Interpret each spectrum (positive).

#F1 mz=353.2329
101.059(31) C5H9O2+
111.044(25) C6H7O2+
119.087(10) C9H11+
129.053(17) C6H9O3+
143.084(10) C11H11+
181.087(16) C10H13O3+ loss of C10H20O2
185.097(11) C13H13O+ loss of C7H20O4
189.164(18) C14H21+ loss of C6H12O5
191.143(10) C13H19O+ loss of C7H14O4
299.197(9) C20H27O2+ loss of 3 H2O
317.215(40)
318.211(14)
335.222(47) C20H31O4+ loss of H2O
353.232(100) C20H33O5+ precursor
Annotation: Likely formula C20H32O5 ([M+H]+, ion C20H33O5+). Confidence 0.73. Observed at 4.1 min.
Structure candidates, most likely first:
  PGI2, CCCCCC(O)C=CC1C(O)CC2OC(=CCCCC(=O)O)CC21 as [M+H]+, p=0.17
  6-keto-PGF1a, CCCCCC(O)C=CC1C(O)CC(O)C1CC(=O)CCCCC(=O)O as [M+H-H2O]+, p=0.10
  other, p=0.73

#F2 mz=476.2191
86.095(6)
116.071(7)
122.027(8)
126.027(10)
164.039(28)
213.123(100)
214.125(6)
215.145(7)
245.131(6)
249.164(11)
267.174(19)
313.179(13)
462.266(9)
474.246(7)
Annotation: Small ions: 116.071 C5H10NO2+, 86.095 C5H12N+. Observed at 4.1 min.

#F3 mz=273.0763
119.085(4)
120.080(5)
133.109(6)
141.068(4)
147.045(24) C9H7O2+ loss of C6H6O3
148.050(4)
153.019(50) C7H5O4+ loss of C8H8O
160.049(6)
175.120(8)
185.059(4) C12H9O2+ loss of C3H4O3
211.939(5)
235.108(5)
252.099(5)
273.077(100) C15H13O5+ precursor
Annotation: Likely formula C15H12O5 ([M+H]+, ion C15H13O5+). Confidence 0.82. Observed at 4.2 min.
Structure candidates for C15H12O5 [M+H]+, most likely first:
  Naringenin chalcone, O=C(C=Cc1ccc(O)cc1)c1c(O)cc(O)cc1O, p=0.06
  naringenin, O=C1CC(c2ccc(O)cc2)Oc2cc(O)cc(O)c21, p=0.03
  5,6-dihydroxy-2-(2-hydroxyphenyl)-2,3-dihydrochromen-4-one, O=C1CC(c2ccccc2O)Oc2ccc(O)c(O)c21, p=0.03
  other, p=0.88

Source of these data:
Species: Mus musculus
Mass spectrometer: maXis
Sample: extract: ethanol-water (9:1); antibiotics: ampicillin, vancomycin, neomycin, metronidazole; material: feces; health: NASH, obesity, HCC, no IgA, ABX; genotype: Iga knockout; strain: C57Bl/6; time: 11 months; treatment: high-fat diet; method: reverse phase C18, ESI positive, maXis Impact HD
Dataset: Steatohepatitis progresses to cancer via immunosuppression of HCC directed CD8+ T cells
